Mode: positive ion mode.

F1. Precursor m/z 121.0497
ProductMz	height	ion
52.0175	3	C3H2N+ (loss of C2H3N3)
53.0214	2
56.9639	14
67.0285	14	C3H3N2+ (loss of C2H2N2)
77.0380	1
79.0168	2
79.0539	2
80.0512	3
94.0398	30	C4H4N3+ (loss of HCN)
95.0439	2
97.0645	1
121.0509	100	C5H5N4+ (precursor)
Interpretation: [M+H]+ of C5H4N4, probably Purine, c1ncc2nc[nH]c2n1. Confidence 0.70. Retention time: 135 s.
Chance of each structure for C5H4N4 [M+H]+: Purine, c1ncc2nc[nH]c2n1 (0.70) | 2,4,7,8-tetrazabicyclo[4.2.1]nona-1(8),2,4,6(9)-tetraene, C1=NC=Nc2cc1[nH]n2 (0.03) | other (0.27)

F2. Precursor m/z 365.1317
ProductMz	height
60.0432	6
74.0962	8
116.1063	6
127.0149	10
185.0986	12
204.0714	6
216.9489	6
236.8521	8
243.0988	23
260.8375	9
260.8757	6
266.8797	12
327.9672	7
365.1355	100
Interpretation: Ion formula probably C20H22NaO5+. A better scan would help confirm this. Retention time: 135 s.

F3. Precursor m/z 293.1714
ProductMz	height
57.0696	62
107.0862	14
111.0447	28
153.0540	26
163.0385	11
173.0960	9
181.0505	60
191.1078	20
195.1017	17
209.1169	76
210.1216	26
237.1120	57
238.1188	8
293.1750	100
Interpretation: Neutral losses: C4H8 to 237.1120. Tentative formulas, best first: C17H25O4+ 0.56. If right, neutral C17H24O4, [M+H]+. If C17H25O4+: peaks explained: 237.1120 C13H17O4+, 209.1169 C12H17O3+, 195.1017 C11H15O3+, 191.1078 C12H15O2+, 181.0505 C9H9O4+, 173.0960 C12H13O+, 163.0385 C9H7O3+, 153.0540 C8H9O3+, 111.0447 C6H7O2+, 107.0862 C8H11+, 57.0696 C4H9+. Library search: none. Retention time: 137 s.

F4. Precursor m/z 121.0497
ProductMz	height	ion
52.0181	4	C3H2N+ (loss of C2H3N3)
56.9644	13
67.0284	13	C3H3N2+ (loss of C2H2N2)
67.0535	1
84.9593	1
94.0397	30	C4H4N3+ (loss of HCN)
95.0863	1
121.0510	100	C5H5N4+ (precursor)
Interpretation: [M+H]+ of C5H4N4, probably Purine, c1ncc2nc[nH]c2n1. Confidence 0.70. Retention time: 137 s.
Chance of each structure for C5H4N4 [M+H]+: Purine, c1ncc2nc[nH]c2n1 (0.70) | 2,4,7,8-tetrazabicyclo[4.2.1]nona-1(8),2,4,6(9)-tetraene, C1=NC=Nc2cc1[nH]n2 (0.03) | other (0.27)

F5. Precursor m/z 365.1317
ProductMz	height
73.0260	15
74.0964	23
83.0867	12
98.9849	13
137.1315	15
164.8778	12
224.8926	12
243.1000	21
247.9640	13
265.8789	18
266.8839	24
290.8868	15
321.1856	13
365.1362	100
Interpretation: Ion formula probably C20H22NaO5+. A better scan would help confirm this. Retention time: 138 s.

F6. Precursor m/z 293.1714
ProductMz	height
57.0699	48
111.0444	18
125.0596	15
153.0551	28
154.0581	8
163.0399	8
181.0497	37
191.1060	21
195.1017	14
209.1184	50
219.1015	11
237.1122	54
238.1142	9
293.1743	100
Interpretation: Neutral losses: C4H8 to 237.1122. Tentative formulas, best first: C17H25O4+ 0.77. If right, neutral C17H24O4, [M+H]+. If C17H25O4+: assigned ions: 237.1122 C13H17O4+, 219.1015 C13H15O3+, 209.1184 C12H17O3+, 195.1017 C11H15O3+, 191.1060 C12H15O2+, 181.0497 C9H9O4+, 163.0399 C9H7O3+, 153.0551 C8H9O3+, 125.0596 C7H9O2+, 111.0444 C6H7O2+, 57.0699 C4H9+. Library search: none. Retention time: 140 s.

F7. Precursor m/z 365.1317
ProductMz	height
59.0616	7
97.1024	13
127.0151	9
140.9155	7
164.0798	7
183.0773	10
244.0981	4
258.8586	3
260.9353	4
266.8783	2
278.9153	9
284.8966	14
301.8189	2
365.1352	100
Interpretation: Ion formula probably C20H22NaO5+. A better scan would help confirm this. Retention time: 140 s.

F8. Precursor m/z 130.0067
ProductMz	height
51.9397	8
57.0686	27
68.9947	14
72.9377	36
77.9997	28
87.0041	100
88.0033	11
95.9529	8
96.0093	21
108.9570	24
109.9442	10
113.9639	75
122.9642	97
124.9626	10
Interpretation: Likely iron adduct ion: FeC4H10O+. Confidence 0.97. Retention time: 140 s.

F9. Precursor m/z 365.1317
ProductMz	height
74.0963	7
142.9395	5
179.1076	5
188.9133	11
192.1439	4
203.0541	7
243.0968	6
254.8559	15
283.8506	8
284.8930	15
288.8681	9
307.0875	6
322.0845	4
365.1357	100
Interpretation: Ion formula probably C20H22NaO5+. A better scan would help confirm this. Retention time: 142 s.

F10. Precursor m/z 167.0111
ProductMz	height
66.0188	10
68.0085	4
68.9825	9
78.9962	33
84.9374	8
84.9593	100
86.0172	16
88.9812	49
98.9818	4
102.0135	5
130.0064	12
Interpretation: Reads as inorganic or metal-containing ion. Confidence 0.80. Retention time: 147 s.

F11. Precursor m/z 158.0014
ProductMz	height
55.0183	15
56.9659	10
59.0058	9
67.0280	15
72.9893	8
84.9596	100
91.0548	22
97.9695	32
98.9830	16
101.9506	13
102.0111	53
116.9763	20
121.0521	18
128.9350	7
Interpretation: Low-mass fragments fit 55.0183 C3H3O+. Formula: undetermined. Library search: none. Retention time: 147 s.

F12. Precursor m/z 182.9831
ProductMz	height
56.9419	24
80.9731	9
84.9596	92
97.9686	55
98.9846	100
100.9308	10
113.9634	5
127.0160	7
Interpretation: Reads as inorganic or metal-containing ion. Confidence 0.80. Retention time: 148 s.

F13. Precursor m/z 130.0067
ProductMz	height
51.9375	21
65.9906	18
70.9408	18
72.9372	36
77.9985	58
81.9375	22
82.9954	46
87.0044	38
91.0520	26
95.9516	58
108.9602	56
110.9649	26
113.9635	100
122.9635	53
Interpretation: Likely iron adduct ion: FeC4H10O+. Confidence 0.97. Retention time: 148 s.

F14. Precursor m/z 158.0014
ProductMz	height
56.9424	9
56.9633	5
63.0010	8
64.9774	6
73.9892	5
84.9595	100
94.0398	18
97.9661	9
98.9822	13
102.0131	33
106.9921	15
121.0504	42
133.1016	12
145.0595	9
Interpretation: Low-mass fragments fit 94.0398 C4H4N3+. Formula: undetermined. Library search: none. Retention time: 150 s.

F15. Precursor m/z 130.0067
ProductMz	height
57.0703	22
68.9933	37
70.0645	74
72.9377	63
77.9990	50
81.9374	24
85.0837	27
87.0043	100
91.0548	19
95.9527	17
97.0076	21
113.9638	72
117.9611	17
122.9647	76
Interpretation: Likely iron adduct ion: FeC4H10O+. Confidence 0.97. Retention time: 150 s.

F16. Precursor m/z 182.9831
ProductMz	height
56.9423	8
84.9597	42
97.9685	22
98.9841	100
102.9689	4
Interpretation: Reads as inorganic or metal-containing ion. Confidence 0.80. Retention time: 153 s.

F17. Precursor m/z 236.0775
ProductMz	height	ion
57.0694	37	C4H9+
111.0450	26	C6H7O2+
111.0806	11	C7H11O+
137.0226	14
149.0118	81	C5H6KN2O+ (loss of C4H9NO)
151.0125	12
153.0538	21
162.0426	100	C6H9KN3+ (loss of C3H6O2)
163.0416	14
177.0673	46
179.0635	10
181.0500	19
191.1066	12
195.1026	11
Interpretation: Tentatively Hercynine, C[N+](C)(C)C(Cc1cnc[nH]1)C(=O)[O-] (C9H15N3O2, [M+K]+). Likely class: Carboxylic acids and derivatives. Another ion of the same compound would help confirm this. Confidence 0.69. Retention time: 155 s.

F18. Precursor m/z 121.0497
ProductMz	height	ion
56.9642	3
67.0287	9	C3H3N2+ (loss of C2H2N2)
68.0308	2
80.0492	2
94.0405	34	C4H4N3+ (loss of HCN)
107.0739	2
121.0507	100	C5H5N4+ (precursor)
Interpretation: Tentatively Purine, c1ncc2nc[nH]c2n1 (C5H4N4, [M+H]+). Confidence 0.70. Retention time: 155 s.
Chance of each structure for C5H4N4 [M+H]+: Purine, c1ncc2nc[nH]c2n1 (0.70) | 2,4,7,8-tetrazabicyclo[4.2.1]nona-1(8),2,4,6(9)-tetraene, C1=NC=Nc2cc1[nH]n2 (0.03) | other (0.27)

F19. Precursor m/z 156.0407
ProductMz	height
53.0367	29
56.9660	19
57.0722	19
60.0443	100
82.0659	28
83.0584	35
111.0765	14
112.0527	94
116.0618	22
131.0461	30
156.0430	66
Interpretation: Composition C3H11NO4P+; not identified further. A better scan would help confirm this. Retention time: 158 s.

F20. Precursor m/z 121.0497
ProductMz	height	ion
52.0173	8	C3H2N+ (loss of C2H3N3)
56.0488	3
56.9635	1
61.0492	1
67.0291	8	C3H3N2+ (loss of C2H2N2)
80.0502	2
94.0402	29	C4H4N3+ (loss of HCN)
95.0414	6
97.0657	2
105.0666	2
107.0732	1
121.0504	100	C5H5N4+ (precursor)
Interpretation: Tentatively Purine, c1ncc2nc[nH]c2n1 (C5H4N4, [M+H]+). A better scan would help confirm this. Confidence 0.52. Retention time: 158 s.
Chance of each structure for C5H4N4 [M+H]+: Purine, c1ncc2nc[nH]c2n1 (0.52) | 2,4,7,8-tetrazabicyclo[4.2.1]nona-1(8),2,4,6(9)-tetraene, C1=NC=Nc2cc1[nH]n2 (0.10) | 2-(1H-azirin-2-yl)-1,3,5-triazine, C1=C(c2ncncn2)N1 (0.03) | other (0.35)

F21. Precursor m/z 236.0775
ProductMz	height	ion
55.0173	18	C3H3O+
57.0697	100	C4H9+
88.0391	18	C3H6NO2+
97.0279	14	C5H5O2+
99.0438	23	C5H7O2+
111.0444	56	C6H7O2+
111.0787	21
124.0523	14	C5H11KN+
149.0107	14	C5H6KN2O+ (loss of C4H9NO)
153.0533	45
181.0484	36
191.1085	21
193.0840	14
209.1172	33
Interpretation: Tentatively Hercynine, C[N+](C)(C)C(Cc1cnc[nH]1)C(=O)[O-] (C9H15N3O2, [M+K]+). Another ion of the same compound would help confirm this. Confidence 0.59. Retention time: 160 s.

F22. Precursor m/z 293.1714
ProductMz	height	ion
57.0694	39	C4H9+
111.0435	17	C6H7O2+
125.0615	7
153.0555	23	C8H9O3+
157.1587	7	C10H21O+
181.0501	46	C9H9O4+
181.1237	7
191.1061	10	C12H15O2+
195.1018	12	C11H15O3+ (loss of C6H10O)
209.1184	60	C12H17O3+ (loss of C5H8O)
210.1211	8
219.1007	7	C13H15O3+ (loss of C4H10O)
237.1125	28	C13H17O4+ (loss of C4H8)
293.1745	100	C17H25O4+ (precursor)
Interpretation: Ion formula probably C17H25O4+. A better scan would help confirm this. Confidence 0.69. Retention time: 160 s.

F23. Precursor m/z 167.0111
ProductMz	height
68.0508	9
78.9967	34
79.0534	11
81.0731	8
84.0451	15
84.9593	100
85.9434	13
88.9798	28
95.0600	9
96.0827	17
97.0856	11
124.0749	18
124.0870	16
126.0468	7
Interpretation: Reads as inorganic or metal-containing ion. A better scan would help confirm this. Confidence 0.78. Retention time: 161 s.

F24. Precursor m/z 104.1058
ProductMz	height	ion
58.0648	40	C3H8N+ dimethyliminium
59.0724	6
60.0807	100	C3H10N+ protonated trimethylamine
79.0536	4
104.1071	42	C5H14NO+ (precursor)
Interpretation: [M]+ of C5H14NO, probably Choline, C[N+](C)(C)CCO. Confidence 0.90. Retention time: 168 s.
Chance of each structure for C5H14NO [M]+: Choline, C[N+](C)(C)CCO (0.90) | other (0.10)

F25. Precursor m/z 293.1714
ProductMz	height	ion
56.0488	8
57.0697	32	C4H9+
74.0238	10
75.0259	7
111.0440	16	C6H7O2+
153.0545	26	C8H9O3+
163.0383	11	C9H7O3+
181.0490	47	C9H9O4+
182.0522	11
209.1167	51	C12H17O3+ (loss of C5H8O)
210.1208	13
219.1020	8	C13H15O3+ (loss of C4H10O)
237.1121	32	C13H17O4+ (loss of C4H8)
293.1745	100	C17H25O4+ (precursor)
Interpretation: Ion formula probably C17H25O4+. A better scan would help confirm this. Confidence 0.81. Retention time: 171 s.

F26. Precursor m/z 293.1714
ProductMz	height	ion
57.0698	90	C4H9+
111.0445	12	C6H7O2+
125.0593	8	C7H9O2+
153.0565	17
181.0494	49	C9H9O4+
182.0544	9
191.1067	14	C12H15O2+
195.1019	12	C11H15O3+ (loss of C6H10O)
209.1165	57	C12H17O3+ (loss of C5H8O)
210.1200	8
219.1035	15
237.1120	53	C13H17O4+ (loss of C4H8)
247.0396	16
293.1745	100	C17H25O4+ (precursor)
Interpretation: Ion formula probably C17H25O4+. A better scan would help confirm this. Confidence 0.78. Retention time: 176 s.

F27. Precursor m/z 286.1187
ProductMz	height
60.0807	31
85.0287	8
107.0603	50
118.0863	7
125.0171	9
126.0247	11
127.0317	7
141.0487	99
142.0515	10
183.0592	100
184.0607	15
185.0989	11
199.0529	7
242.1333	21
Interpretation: Low-mass fragments fit 118.0863 C5H12NO2+, 107.0603 C6H7N2+, 85.0287 C4H5O2+, 60.0807 C3H10N+. Tentative formulas, best first: C12H20N3O3S+ 0.12. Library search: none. Retention time: 178 s.

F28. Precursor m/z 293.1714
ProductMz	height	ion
57.0694	51	C4H9+
111.0440	25	C6H7O2+
113.0971	11	C7H13O+
153.0550	34	C8H9O3+
163.0399	16	C9H7O3+
181.0490	51	C9H9O4+
191.1070	18	C12H15O2+
195.1025	15	C11H15O3+ (loss of C6H10O)
209.1171	55	C12H17O3+ (loss of C5H8O)
219.1013	16	C13H15O3+ (loss of C4H10O)
237.1131	61	C13H17O4+ (loss of C4H8)
238.1148	12
251.1312	9
293.1749	100	C17H25O4+ (precursor)
Interpretation: Ion formula probably C17H25O4+. A better scan would help confirm this. Confidence 0.78. Retention time: 179 s.

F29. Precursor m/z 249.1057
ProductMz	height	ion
56.0487	22	C3H6N+
58.0643	13	C3H8N+
69.0322	10
69.0697	13	C5H9+
71.0487	15	C4H7O+
74.0603	85	C3H8NO+
84.0445	100	C4H6NO+
84.9592	22
102.0549	72	C4H8NO2+ (*CCC(N)C(=O)O)
120.0652	64	C4H10NO3+ (*NC(C(=O)O)C(C)O)
126.9486	10
130.0496	20	C5H8NO3+ (*C(=O)CCC(N)C(=O)O)
140.0699	15	C7H10NO2+
186.0755	17	C8H12NO4+ (loss of CH5NO2)
Interpretation: [M+H]+ of C9H16N2O6, probably gamma-glutamylthreonine, CC(O)C(NC(=O)CCC(N)C(=O)O)C(=O)O. Confidence 0.72. Retention time: 181 s.
Chance of each structure for C9H16N2O6 [M+H]+: gamma-glutamylthreonine, CC(O)C(NC(=O)CCC(N)C(=O)O)C(=O)O (0.72) | other (0.28)

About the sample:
Organism or sample type: Streptomyces sp.
Material: mycelium
Medium: GYM
Strain: CBMAI 2043
Study: Endophytic Streptomyces sp. CBMAI 2043
